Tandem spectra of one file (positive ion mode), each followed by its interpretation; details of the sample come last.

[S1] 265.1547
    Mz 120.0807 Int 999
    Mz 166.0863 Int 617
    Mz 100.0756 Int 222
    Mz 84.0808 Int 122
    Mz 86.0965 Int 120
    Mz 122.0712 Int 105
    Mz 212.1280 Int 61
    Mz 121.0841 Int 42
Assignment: Tentatively 2-(5-aminopentanoylamino)-3-phenylpropanoic acid, NCCCCC(=O)NC(Cc1ccccc1)C(=O)O or a related isomer (C14H20N2O3, [M+H]+). (p = 0.51). Retention time: 27 s.
Ranked candidates for C14H20N2O3 [M+H]+: 2-(5-aminopentanoylamino)-3-phenylpropanoic acid, NCCCCC(=O)NC(Cc1ccccc1)C(=O)O: 0.24; 2-(4-aminopentanoylamino)-3-phenylpropanoic acid, CC(N)CCC(=O)NC(Cc1ccccc1)C(=O)O: 0.11; 2-[(4-amino-2-methylbutanoyl)amino]-3-phenylpropanoic acid, CC(CCN)C(=O)NC(Cc1ccccc1)C(=O)O: 0.04; something else: 0.61
Peak assignments: 84.0808 C5H10N+; 86.0965 C5H12N+; 100.0756 C5H10NO+; 120.0807 C8H10N+; 166.0863 C9H12NO2+ (loss of C5H9NO); 212.1280 C11H18NO3+ (loss of C3H3N)

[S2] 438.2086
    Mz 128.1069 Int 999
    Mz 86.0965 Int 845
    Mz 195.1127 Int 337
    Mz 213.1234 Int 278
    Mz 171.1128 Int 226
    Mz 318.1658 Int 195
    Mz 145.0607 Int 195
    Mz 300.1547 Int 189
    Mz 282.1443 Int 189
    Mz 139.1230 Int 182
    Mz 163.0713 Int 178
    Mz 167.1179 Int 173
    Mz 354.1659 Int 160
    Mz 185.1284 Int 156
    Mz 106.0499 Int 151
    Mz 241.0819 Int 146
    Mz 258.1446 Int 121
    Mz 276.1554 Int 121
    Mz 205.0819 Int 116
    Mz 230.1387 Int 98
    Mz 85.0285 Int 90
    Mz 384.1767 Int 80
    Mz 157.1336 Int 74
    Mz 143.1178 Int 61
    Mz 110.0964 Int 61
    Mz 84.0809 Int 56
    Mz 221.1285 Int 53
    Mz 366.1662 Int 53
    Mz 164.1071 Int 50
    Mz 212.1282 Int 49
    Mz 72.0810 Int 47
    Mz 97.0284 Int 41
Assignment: Ion C17H32N3O10+, likely [M+H]+ of C17H31N3O10; structure open. This scan alone may not settle the call. (p = 0.73). Retention time: 28 s.
Peak assignments: 72.0810 C4H10N+; 84.0809 C5H10N+; 85.0285 C4H5O2+; 86.0965 C5H12N+; 97.0284 C5H5O2+; 106.0499 C3H8NO3+; 110.0964 C7H12N+; 128.1069 C7H14NO+; 139.1230 C8H15N2+; 143.1178 C7H15N2O+; 145.0607 C5H9N2O3+; 157.1336 C8H17N2O+; 163.0713 C5H11N2O4+; 164.1071 C10H14NO+; 167.1179 C9H15N2O+; 171.1128 C8H15N2O2+; 185.1284 C9H17N2O2+; 195.1127 C10H15N2O2+; 205.0819 C7H13N2O5+; 212.1282 C11H18NO3+; 213.1234 C10H17N2O3+; 221.1285 C12H17N2O2+; 230.1387 C11H20NO4+; 258.1446 C11H20N3O4+; 276.1554 C11H22N3O5+; 300.1547 C13H22N3O5+; 318.1658 C13H24N3O6+; 354.1659 C16H24N3O6+ (loss of CH8O4); 366.1662 C17H24N3O6+ (loss of H8O4); 384.1767 C17H26N3O7+ (loss of 3 H2O)

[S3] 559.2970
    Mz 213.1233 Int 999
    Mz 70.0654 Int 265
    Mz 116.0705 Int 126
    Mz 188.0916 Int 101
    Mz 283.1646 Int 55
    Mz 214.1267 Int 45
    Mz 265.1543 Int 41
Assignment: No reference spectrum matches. No formula scored well. By mass alone: 116.0705 C5H10NO2+, 70.0654 C4H8N+. Retention time: 29 s.

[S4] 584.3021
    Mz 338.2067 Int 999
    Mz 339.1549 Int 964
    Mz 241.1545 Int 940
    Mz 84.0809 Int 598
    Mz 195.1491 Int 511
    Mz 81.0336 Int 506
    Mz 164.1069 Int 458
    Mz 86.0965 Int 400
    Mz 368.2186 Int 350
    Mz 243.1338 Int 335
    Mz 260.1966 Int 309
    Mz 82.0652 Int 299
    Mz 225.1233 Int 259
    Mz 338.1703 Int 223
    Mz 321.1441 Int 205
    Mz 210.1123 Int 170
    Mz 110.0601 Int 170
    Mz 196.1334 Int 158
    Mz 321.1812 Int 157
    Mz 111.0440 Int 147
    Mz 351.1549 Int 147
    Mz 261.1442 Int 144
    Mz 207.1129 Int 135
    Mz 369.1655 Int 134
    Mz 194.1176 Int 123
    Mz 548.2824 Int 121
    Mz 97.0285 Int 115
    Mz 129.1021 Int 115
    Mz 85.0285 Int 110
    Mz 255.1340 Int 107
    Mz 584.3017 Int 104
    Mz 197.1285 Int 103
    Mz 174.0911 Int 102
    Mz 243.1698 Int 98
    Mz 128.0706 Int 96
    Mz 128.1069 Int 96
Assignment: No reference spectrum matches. Tentative formulas, best first: C25H42N7O9+, score 0.09. Losses from the precursor: 2 H2O to 548.2824, C12H20O10 to 260.1966. By mass alone: 164.1069 C10H14NO+, 129.1021 C6H13N2O+, 128.1069 C7H14NO+, 128.0706 C6H10NO2+, 111.0440 C6H7O2+, 110.0601 C6H8NO+, 97.0285 C5H5O2+, 86.0965 C5H12N+, 85.0285 C4H5O2+, 84.0809 C5H10N+, 82.0652 C5H8N+, 81.0336 C5H5O+. Retention time: 30 s.

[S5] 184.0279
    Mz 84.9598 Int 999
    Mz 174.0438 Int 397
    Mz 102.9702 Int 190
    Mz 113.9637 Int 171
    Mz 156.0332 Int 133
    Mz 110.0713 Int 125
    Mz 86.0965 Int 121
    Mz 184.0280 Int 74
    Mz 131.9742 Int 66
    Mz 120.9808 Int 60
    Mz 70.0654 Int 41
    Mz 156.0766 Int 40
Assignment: Likely inorganic or metal-containing ion. (p = 0.80). Retention time: 30 s.

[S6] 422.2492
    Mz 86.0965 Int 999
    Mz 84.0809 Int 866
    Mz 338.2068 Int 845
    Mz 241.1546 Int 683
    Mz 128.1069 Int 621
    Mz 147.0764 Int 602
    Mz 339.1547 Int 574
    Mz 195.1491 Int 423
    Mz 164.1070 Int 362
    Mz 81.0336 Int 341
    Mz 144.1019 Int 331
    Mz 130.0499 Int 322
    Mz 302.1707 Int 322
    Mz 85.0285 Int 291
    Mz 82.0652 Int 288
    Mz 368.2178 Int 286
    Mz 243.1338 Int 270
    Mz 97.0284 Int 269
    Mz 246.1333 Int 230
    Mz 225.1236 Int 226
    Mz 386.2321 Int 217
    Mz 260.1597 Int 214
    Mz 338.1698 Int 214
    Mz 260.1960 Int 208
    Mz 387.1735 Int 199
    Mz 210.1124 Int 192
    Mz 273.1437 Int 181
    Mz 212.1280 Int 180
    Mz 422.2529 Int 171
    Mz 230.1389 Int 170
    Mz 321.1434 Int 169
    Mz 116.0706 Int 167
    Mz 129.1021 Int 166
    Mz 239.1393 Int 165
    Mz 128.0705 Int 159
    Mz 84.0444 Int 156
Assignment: Ion C18H36N3O8+, likely [M+H]+ of C18H35N3O8; structure open. Likely class: Carboxylic acids and derivatives. (p = 0.75). Retention time: 30 s.
Peak assignments: 81.0336 C5H5O+; 82.0652 C5H8N+; 84.0444 C4H6NO+; 84.0809 C5H10N+; 85.0285 C4H5O2+; 86.0965 C5H12N+; 97.0284 C5H5O2+; 116.0706 C5H10NO2+; 128.0705 C6H10NO2+; 128.1069 C7H14NO+; 129.1021 C6H13N2O+; 130.0499 C5H8NO3+; 144.1019 C7H14NO2+; 147.0764 C5H11N2O3+; 164.1070 C10H14NO+; 195.1491 C11H19N2O+; 210.1124 C11H16NO3+; 212.1280 C11H18NO3+; 225.1236 C11H17N2O3+; 230.1389 C11H20NO4+; 241.1546 C12H21N2O3+; 243.1338 C11H19N2O4+; 246.1333 C11H20NO5+; 260.1597 C11H22N3O4+; 260.1960 C12H26N3O3+; 273.1437 C12H21N2O5+; 302.1707 C13H24N3O5+; 338.1698 C16H24N3O5+ (loss of C2H12O3); 338.2068 C17H28N3O4+ (loss of CH8O4); 368.2178 C18H30N3O5+ (loss of 3 H2O); 422.2529 precursor

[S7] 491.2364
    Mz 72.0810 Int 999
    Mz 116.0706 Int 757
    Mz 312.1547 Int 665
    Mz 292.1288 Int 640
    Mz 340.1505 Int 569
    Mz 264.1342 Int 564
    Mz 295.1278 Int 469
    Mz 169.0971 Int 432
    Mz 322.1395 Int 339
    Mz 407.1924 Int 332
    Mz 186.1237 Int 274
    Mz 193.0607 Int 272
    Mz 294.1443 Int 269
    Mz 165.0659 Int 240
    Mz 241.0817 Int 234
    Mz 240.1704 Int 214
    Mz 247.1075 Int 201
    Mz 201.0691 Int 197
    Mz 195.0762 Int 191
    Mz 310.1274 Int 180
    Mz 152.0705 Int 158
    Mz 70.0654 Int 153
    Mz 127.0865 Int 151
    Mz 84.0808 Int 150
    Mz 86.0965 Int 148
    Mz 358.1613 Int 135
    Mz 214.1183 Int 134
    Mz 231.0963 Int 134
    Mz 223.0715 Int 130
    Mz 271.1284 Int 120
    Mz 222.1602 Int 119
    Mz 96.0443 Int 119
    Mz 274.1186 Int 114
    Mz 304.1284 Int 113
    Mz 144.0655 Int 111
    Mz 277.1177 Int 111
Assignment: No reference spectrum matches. No formula scored well. By mass alone: 169.0971 C8H13N2O2+, 152.0705 C8H10NO2+, 144.0655 C6H10NO3+, 127.0865 C6H11N2O+, 116.0706 C5H10NO2+, 96.0443 C5H6NO+, 86.0965 C5H12N+, 84.0808 C5H10N+, 72.0810 C4H10N+, 70.0654 C4H8N+. Retention time: 30 s.

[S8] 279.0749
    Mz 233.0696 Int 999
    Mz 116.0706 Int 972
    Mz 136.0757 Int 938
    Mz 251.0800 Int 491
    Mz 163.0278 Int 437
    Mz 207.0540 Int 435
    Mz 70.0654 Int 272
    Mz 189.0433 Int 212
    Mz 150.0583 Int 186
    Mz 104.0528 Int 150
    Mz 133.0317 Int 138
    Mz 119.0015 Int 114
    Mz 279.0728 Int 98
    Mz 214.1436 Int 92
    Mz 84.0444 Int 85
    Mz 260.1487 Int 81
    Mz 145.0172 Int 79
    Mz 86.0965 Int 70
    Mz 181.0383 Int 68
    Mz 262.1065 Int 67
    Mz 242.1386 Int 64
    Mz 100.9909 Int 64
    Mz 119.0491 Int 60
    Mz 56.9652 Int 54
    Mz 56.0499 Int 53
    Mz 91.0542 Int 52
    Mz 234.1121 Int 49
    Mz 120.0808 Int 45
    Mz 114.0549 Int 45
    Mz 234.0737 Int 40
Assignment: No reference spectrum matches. No formula scored well. Losses from the precursor: CO to 251.0800, CH2O2 to 233.0696. By mass alone: 136.0757 C8H10NO+, 116.0706 C5H10NO2+, 91.0542 C7H7+, 86.0965 C5H12N+, 84.0444 C4H6NO+, 70.0654 C4H8N+, 56.0499 C3H6N+. Retention time: 30 s.

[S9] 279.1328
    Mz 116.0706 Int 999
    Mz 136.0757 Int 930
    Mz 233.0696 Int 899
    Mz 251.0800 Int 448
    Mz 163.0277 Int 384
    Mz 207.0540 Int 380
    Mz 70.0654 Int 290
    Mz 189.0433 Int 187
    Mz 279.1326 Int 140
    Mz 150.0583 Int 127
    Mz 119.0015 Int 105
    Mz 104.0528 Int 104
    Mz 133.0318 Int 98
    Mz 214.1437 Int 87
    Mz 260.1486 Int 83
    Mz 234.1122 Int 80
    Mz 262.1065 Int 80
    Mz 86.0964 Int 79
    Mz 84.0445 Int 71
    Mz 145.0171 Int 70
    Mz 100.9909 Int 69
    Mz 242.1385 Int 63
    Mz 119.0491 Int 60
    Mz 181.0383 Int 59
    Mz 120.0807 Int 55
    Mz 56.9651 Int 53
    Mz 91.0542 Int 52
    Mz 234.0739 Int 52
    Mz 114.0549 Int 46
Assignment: Ion formula C14H19N2O4+; adduct and structure open. May be an in-source fragment. Retention time: 31 s.

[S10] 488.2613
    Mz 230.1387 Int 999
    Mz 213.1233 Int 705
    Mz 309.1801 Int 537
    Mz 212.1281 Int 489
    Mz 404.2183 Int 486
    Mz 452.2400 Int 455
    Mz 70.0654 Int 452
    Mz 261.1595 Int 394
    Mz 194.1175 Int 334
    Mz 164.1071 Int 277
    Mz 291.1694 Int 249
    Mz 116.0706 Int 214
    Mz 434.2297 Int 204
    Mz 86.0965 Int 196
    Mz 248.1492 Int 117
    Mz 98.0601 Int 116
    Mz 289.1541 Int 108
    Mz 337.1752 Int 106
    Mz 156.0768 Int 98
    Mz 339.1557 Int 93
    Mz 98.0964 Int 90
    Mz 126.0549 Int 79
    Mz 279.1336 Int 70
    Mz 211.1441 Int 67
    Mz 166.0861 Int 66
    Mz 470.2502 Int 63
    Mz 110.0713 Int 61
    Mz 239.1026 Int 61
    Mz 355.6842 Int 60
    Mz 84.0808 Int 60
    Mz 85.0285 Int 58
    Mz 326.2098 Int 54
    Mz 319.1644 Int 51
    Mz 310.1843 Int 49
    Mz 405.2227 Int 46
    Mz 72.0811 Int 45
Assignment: Ion C22H38N3O9+, likely [M+H]+ of C22H37N3O9; structure open. (p = 0.83). Retention time: 31 s.
Ranked candidates for C22H37N3O9 [M+H]+: CC(C)CC(NCC(=O)C(O)C(O)C(O)CO)C(=O)N1CCCC1C(=O)N1CCCC1C(=O)O (in silico): 0.09; CCC(C)C(NCC(=O)C(O)C(O)C(O)CO)C(=O)N1CCCC1C(=O)N1CCCC1C(=O)O (in silico): 0.05; something else: 0.86
Peak assignments: 70.0654 C4H8N+; 72.0811 C4H10N+; 84.0808 C5H10N+; 85.0285 C4H5O2+; 86.0965 C5H12N+; 98.0601 C5H8NO+; 98.0964 C6H12N+; 110.0713 C5H8N3+; 116.0706 C5H10NO2+; 126.0549 C6H8NO2+; 156.0768 C6H10N3O2+; 164.1071 C10H14NO+; 166.0861 C9H12NO2+; 194.1175 C11H16NO2+; 211.1441 C11H19N2O2+; 212.1281 C11H18NO3+; 213.1233 C10H17N2O3+; 230.1387 C11H20NO4+; 239.1026 C11H15N2O4+; 248.1492 C11H22NO5+; 261.1595 C15H21N2O2+; 279.1336 C14H19N2O4+; 291.1694 C16H23N2O3+; 309.1801 C16H25N2O4+; 337.1752 C17H25N2O5+; 339.1557 C16H23N2O6+; 404.2183 C21H30N3O5+ (loss of CH8O4); 434.2297 C22H32N3O6+ (loss of 3 H2O); 452.2400 C22H34N3O7+ (loss of 2 H2O); 470.2502 C22H36N3O8+ (loss of H2O)

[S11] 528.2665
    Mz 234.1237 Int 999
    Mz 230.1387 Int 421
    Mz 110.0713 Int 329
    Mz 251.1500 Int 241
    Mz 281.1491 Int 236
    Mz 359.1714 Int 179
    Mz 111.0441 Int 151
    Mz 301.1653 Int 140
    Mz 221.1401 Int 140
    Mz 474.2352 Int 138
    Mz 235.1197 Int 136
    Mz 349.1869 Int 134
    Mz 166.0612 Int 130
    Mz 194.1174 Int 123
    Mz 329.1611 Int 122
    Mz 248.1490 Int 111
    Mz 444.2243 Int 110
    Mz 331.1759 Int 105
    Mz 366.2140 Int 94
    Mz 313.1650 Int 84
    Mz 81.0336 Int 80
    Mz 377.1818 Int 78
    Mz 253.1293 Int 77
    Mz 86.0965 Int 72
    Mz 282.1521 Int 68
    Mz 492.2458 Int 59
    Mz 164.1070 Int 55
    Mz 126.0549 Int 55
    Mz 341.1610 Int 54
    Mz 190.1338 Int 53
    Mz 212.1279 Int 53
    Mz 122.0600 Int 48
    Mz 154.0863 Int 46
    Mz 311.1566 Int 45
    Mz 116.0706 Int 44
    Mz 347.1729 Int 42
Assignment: Ion C23H38N5O9+, likely [M+H]+ of C23H37N5O9; structure open. (p = 0.80). Retention time: 32 s.
Ranked candidates for C23H37N5O9 [M+H]+: CC(C)CC(NCC(=O)C(O)C(O)C(O)CO)C(=O)NC(Cc1cnc[nH]1)C(=O)N1CCCC1C(=O)O (in silico): 0.17; CCC(C)C(NCC(=O)C(O)C(O)C(O)CO)C(=O)NC(Cc1cnc[nH]1)C(=O)N1CCCC1C(=O)O (in silico): 0.03; something else: 0.80
Peak assignments: 81.0336 C5H5O+; 86.0965 C5H12N+; 110.0713 C5H8N3+; 111.0441 C6H7O2+; 116.0706 C5H10NO2+; 122.0600 C7H8NO+; 126.0549 C6H8NO2+; 154.0863 C8H12NO2+; 164.1070 C10H14NO+; 166.0612 C7H8N3O2+; 190.1338 C11H16N3+; 194.1174 C11H16NO2+; 212.1279 C11H18NO3+; 221.1401 C11H17N4O+; 230.1387 C11H20NO4+; 234.1237 C12H16N3O2+; 235.1197 C11H15N4O2+; 248.1490 C11H22NO5+; 251.1500 C12H19N4O2+; 253.1293 C11H17N4O3+; 281.1491 C14H21N2O4+; 311.1566 C10H23N4O7+; 313.1650 C16H25O6+; 329.1611 C19H23NO4+•; 349.1869 C17H25N4O4+; 359.1714 C20H25NO5+•; 366.2140 C17H28N5O4+; 444.2243 C22H30N5O5+ (loss of CH8O4); 474.2352 C23H32N5O6+ (loss of 3 H2O); 492.2458 C23H34N5O7+ (loss of 2 H2O)

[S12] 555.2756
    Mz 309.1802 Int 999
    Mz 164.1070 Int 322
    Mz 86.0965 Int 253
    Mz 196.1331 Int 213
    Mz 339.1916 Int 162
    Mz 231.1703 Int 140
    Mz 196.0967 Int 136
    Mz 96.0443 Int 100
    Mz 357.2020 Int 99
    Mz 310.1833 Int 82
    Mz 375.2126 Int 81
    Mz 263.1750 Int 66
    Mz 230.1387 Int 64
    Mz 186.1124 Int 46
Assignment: Tentative composition C23H43N2O13+. (p = 0.77). Retention time: 32 s.
Peak assignments: 86.0965 C5H12N+; 96.0443 C5H6NO+; 164.1070 C10H14NO+; 186.1124 C9H16NO3+; 196.0967 C10H14NO3+; 196.1331 C11H18NO2+; 230.1387 C11H20NO4+; 231.1703 C11H23N2O3+; 263.1750 C15H23N2O2+; 357.2020 C17H29N2O6+; 375.2126 C17H31N2O7+

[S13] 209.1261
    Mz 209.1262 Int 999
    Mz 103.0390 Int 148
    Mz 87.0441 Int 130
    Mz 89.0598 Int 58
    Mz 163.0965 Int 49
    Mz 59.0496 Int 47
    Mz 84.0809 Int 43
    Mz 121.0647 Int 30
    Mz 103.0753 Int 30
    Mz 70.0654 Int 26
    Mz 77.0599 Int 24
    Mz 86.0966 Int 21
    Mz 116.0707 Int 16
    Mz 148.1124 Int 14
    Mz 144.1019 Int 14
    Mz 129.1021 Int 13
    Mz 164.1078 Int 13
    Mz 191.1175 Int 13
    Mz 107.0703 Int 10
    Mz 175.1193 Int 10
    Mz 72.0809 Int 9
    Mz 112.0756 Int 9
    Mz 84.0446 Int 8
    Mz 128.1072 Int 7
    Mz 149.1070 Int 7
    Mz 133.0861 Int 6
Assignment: Tentative composition C9H18N2NaO2+. (p = 0.59). Retention time: 34 s.
Peak assignments: 59.0496 C3H7O+; 70.0654 C4H8N+; 72.0809 C4H10N+; 77.0599 C3H9O2+; 84.0446 C4H6NO+; 84.0809 C5H10N+; 86.0966 C5H12N+; 87.0441 C4H7O2+; 103.0753 C5H11O2+; 112.0756 C6H10NO+ (loss of C3H8NNaO); 116.0707 C5H10NO2+ (loss of C4H8NNa); 121.0647 C8H9O+ (loss of CH9N2NaO); 128.1072 C7H14NO+ (loss of C2H4NNaO); 129.1021 C6H13N2O+ (loss of C3H5NaO); 144.1019 C7H14NO2+ (loss of C2H4NNa); 149.1070 C9H13N2+ (loss of H5NaO2); 209.1262 precursor

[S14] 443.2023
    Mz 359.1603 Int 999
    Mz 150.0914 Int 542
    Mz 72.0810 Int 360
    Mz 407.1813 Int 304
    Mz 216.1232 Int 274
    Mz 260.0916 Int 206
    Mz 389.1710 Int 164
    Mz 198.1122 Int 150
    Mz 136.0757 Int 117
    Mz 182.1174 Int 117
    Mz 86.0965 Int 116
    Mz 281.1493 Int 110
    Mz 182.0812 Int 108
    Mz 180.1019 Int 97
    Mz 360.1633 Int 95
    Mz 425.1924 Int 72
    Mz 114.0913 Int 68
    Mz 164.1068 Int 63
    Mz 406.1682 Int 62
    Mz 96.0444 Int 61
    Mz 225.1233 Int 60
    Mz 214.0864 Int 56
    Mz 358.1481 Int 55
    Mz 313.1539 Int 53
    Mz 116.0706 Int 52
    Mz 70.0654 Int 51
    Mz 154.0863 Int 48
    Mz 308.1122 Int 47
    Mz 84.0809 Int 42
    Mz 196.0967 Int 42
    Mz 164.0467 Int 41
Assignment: Ion C20H31N2O9+, likely [M+H]+ of C20H30N2O9; structure open. Likely class: Carboxylic acids and derivatives. (p = 0.82). Retention time: 35 s.
Ranked candidates for C20H30N2O9 [M+H]+: CC(C)C(NCC1(O)OCC(O)C(O)C1O)C(=O)NC(Cc1ccc(O)cc1)C(=O)O: 0.10; CC(C)C(NCC(=O)C(O)C(O)C(O)CO)C(=O)NC(Cc1ccc(O)cc1)C(=O)O (in silico): 0.06; something else: 0.84
Peak assignments: 70.0654 C4H8N+; 72.0810 C4H10N+; 84.0809 C5H10N+; 86.0965 C5H12N+; 96.0444 C5H6NO+; 114.0913 C6H12NO+; 116.0706 C5H10NO2+; 136.0757 C8H10NO+; 150.0914 C9H12NO+; 154.0863 C8H12NO2+; 164.1068 C10H14NO+; 180.1019 C10H14NO2+; 182.0812 C9H12NO3+; 182.1174 C10H16NO2+; 196.0967 C10H14NO3+; 198.1122 C10H16NO3+; 214.0864 C13H12NO2+; 216.1232 C10H18NO4+; 225.1233 C11H17N2O3+; 281.1493 C14H21N2O4+; 308.1122 C15H18NO6+; 313.1539 C18H21N2O3+; 359.1603 C19H23N2O5+ (loss of CH8O4); 389.1710 C20H25N2O6+ (loss of 3 H2O); 407.1813 C20H27N2O7+ (loss of 2 H2O); 425.1924 C20H29N2O8+ (loss of H2O)

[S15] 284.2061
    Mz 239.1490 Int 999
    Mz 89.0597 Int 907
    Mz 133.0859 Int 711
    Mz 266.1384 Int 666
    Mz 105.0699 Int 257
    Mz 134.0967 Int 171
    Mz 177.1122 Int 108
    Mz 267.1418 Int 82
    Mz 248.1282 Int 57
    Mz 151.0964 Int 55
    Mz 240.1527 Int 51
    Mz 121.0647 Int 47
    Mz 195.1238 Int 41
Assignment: [M+NH4]+ of C12H26O6; best candidate, uncertain: 3,6,9,12,15-Pentaoxaheptadecan-1-ol, CCOCCOCCOCCOCCOCCO. Likely class: Organooxygen compounds. (p = 0.51). Retention time: 36 s.
Ranked candidates for C12H26O6 [M+NH4]+: 3,6,9,12,15-Pentaoxaheptadecan-1-ol, CCOCCOCCOCCOCCOCCO: 0.51; something else: 0.49
Peak assignments: 89.0597 C4H9O2+; 105.0699 C8H9+; 121.0647 C8H9O+; 151.0964 C6H15O4+; 239.1490 C10H23O6+ (loss of C2H7N)

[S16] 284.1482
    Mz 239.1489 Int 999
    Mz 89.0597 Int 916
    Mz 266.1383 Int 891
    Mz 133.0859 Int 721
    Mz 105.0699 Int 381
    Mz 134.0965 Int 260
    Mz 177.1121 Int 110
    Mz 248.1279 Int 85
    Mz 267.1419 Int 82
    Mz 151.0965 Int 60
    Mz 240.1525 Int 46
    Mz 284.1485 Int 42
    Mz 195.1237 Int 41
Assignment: Ion C14H22NO5+, likely [M+H]+ of C14H21NO5; structure open. (p = 0.89). Retention time: 37 s.
Peak assignments: 89.0597 C4H9O2+; 105.0699 C8H9+; 134.0965 C9H12N+; 151.0965 C6H15O4+; 177.1121 C8H17O4+; 248.1279 C14H18NO3+ (loss of 2 H2O); 266.1383 C14H20NO4+ (loss of H2O); 284.1485 precursor

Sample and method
Source: Homo sapiens
Mass spectrometer: Q Exactive
Study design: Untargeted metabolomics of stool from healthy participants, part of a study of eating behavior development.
Method: C18 RP-UHPLC, Q Exactive, positive mode
Clinical group: healthy
Material: stool
Extract: ethanol-water (9:1)
Study: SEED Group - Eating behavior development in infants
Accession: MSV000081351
